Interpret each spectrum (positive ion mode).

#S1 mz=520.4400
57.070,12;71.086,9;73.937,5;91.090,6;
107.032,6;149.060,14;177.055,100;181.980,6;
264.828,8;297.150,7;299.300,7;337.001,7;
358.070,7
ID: Formula candidates: C29H62NO4S+ 0.52. Top candidate: [M+H]+ of C29H61NO4S. Assuming C29H62NO4S+: main product ions: 71.086 C5H11+, 57.070 C4H9+. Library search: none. Retention time: 2.8 min.

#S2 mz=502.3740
57.070,9 "C4H9+";71.086,34 "C5H11+";81.949,4;85.101,21 "C6H13+";
89.060,100;121.065,31 "C8H9O+";133.086,45;133.884,4;
147.081,8 "C10H11O+";165.091,19 "C10H13O2+";177.112,7;209.116,6 "C12H17O3+";
247.207,5;263.187,5;280.098,5;291.230,16;
315.175,6;359.207,24 "C18H31O7+";360.259,5
ID: Tentatively CCCCCCCCCc1ccc(OCCOCCOCCOCCOCCOCCO)cc1 or a related isomer (C27H48O7, [M+NH4]+). Class: Benzene and substituted derivatives. Retention time: 2.7 min.
Chance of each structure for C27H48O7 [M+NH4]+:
  21% CCCCCCC(C)(C)c1ccc(OCCOCCOCCOCCOCCOCCO)cc1
  14% CCCCCCCCCc1ccc(OCCOCCOCCOCCOCCOCCO)cc1
  65% something else

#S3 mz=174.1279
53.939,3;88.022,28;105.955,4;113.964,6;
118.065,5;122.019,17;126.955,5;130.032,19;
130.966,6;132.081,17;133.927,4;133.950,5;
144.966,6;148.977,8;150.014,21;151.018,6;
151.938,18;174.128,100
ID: Tentative composition C12H16N+. This spectrum alone may not be enough to confirm it. Retention time: 0.2 min.

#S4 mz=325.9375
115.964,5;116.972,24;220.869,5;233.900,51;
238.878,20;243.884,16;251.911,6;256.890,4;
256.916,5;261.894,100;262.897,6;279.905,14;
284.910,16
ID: Likely inorganic or metal-containing ion. Retention time: 2.6 min.

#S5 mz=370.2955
57.070,30 "C4H9+";71.086,13 "C5H11+";73.047,31;81.070,10 "C6H9+";
85.101,7 "C6H13+";89.060,21;91.057,100;95.086,27 "C7H11+";
109.101,11 "C8H13+";115.086,6;121.065,34 "C8H9O+";123.116,7 "C9H15+";
125.033,6;133.101,10 "C10H13+";165.091,28 "C10H13O2+";195.138,9 "C12H19O2+";
227.127,48 "C12H19O4+";268.978,9;285.010,46;303.019,7;
335.294,8;355.069,33
ID: Likely formula C21H36O4 ([M+NH4]+, ion C21H40NO4+). Retention time: 2.7 min.
Chance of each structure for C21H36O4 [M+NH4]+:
  12% CCCCCCC(C)(C)c1ccc(OCCOCCOCCO)cc1
  88% something else

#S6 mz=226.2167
69.070,32 "C5H9+";81.070,37 "C6H9+";83.086,42 "C6H11+";84.960,19;
90.977,18;93.070,19 "C7H9+";95.085,34 "C7H11+";97.101,40 "C7H13+";
107.085,20 "C8H11+";111.080,15 "C7H11O+";114.956,49;115.964,27;
116.972,16;121.101,18 "C9H13+";132.967,20;161.969,66;
162.007,25;163.148,41 "C12H19+";180.175,100 "C12H22N+";181.159,18 "C12H21O+";
184.206,25 "C12H26N+";226.215,43 "precursor"
ID: Tentative composition C14H28NO+. Retention time: 2.3 min.

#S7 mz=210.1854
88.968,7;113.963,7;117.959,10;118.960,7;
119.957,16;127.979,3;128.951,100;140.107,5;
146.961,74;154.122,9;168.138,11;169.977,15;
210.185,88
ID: Likely inorganic or metal-containing ion. Retention time: 2.4 min.

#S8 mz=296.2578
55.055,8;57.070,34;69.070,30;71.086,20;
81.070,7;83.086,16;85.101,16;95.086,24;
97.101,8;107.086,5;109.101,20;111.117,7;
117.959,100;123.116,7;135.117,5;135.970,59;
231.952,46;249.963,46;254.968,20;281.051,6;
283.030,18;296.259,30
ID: Formula: undetermined. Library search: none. Retention time: 2.8 min.

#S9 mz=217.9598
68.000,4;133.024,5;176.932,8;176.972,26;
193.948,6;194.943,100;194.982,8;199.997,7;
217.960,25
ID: Likely inorganic or metal-containing ion. Retention time: 0.3 min.

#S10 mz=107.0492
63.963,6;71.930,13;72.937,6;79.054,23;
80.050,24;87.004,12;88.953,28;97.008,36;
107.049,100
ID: Tentative composition C7H7O+. Retention time: 1.9 min.

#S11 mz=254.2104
55.055,66 "C4H7+";57.070,100 "C4H9+";60.045,32 "C2H6NO+";69.070,95 "C5H9+";
71.049,17 "C4H7O+";71.086,27 "C5H11+";81.070,30 "C6H9+";83.086,78 "C6H11+";
85.065,15 "C5H9O+";93.070,19 "C7H9+";95.086,69 "C7H11+";97.101,70 "C7H13+";
109.101,28 "C8H13+";123.116,50 "C9H15+";172.221,16;177.164,16 "C13H21+";
195.138,27 "C12H19O2+";198.067,17;212.237,26;231.900,19;
239.107,51;254.211,98 "precursor"
ID: Tentative composition C15H28NO2+. Retention time: 2.7 min.

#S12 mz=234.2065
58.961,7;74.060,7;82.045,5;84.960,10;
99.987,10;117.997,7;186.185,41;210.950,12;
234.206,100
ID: Formula candidates: C12H28NO3+ 0.15. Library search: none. Retention time: 2.1 min.

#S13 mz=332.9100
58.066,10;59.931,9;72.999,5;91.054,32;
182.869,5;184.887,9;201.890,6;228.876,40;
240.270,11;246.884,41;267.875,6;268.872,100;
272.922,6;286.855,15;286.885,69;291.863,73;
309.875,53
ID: Formula: undetermined. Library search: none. Retention time: 2.6 min.

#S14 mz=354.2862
55.055,4 "C4H7+";57.070,7 "C4H9+";59.050,17 "C3H7O+";71.086,3;
81.070,4;83.086,11 "C6H11+";87.044,11 "C4H7O2+";91.057,10;
95.086,8 "C7H11+";97.101,4 "C7H13+";103.075,100 "C5H11O2+";109.101,4 "C8H13+";
119.071,4 "C5H11O3+";175.133,3;285.009,8;308.900,4
ID: Likely formula C17H36O6 ([M+NH4]+, ion C17H40NO6+). Retention time: 2.7 min.
Chance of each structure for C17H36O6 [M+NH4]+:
  18% CCCCOCCOCCOCOCCOCCOCCCC
  5% CC(C)COCCOCCOCOCCOCCOCC(C)C
  77% something else

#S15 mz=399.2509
55.055,30 "C4H7+";57.070,72 "C4H9+";59.050,7 "C3H7O+";83.086,34 "C6H11+";
98.984,17 "H4O4P+";101.096,46 "C6H13O+";125.000,6 "C2H6O4P+";143.010,17 "C2H8O5P+";
199.073,100 "C6H16O5P+";200.076,4;243.100,3;299.161,34 "C12H28O6P+";
399.251,4 "precursor"
ID: [M+H]+ of C18H39O7P; best candidate, uncertain: Tri(butoxyethyl)phosphate, CCCCOCCOP(=O)(OCCOCCCC)OCCOCCCC. Class: Organic phosphoric acids and derivatives. Retention time: 2.7 min.
Chance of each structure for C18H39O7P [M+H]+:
  50% Tri(butoxyethyl)phosphate, CCCCOCCOP(=O)(OCCOCCCC)OCCOCCCC
  50% something else

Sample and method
Acquired on: Q Exactive
Method: C18 RP-UHPLC positive, Q Exactive
Run type: blank
Title: cheese cultures - Jan 2018
Accession: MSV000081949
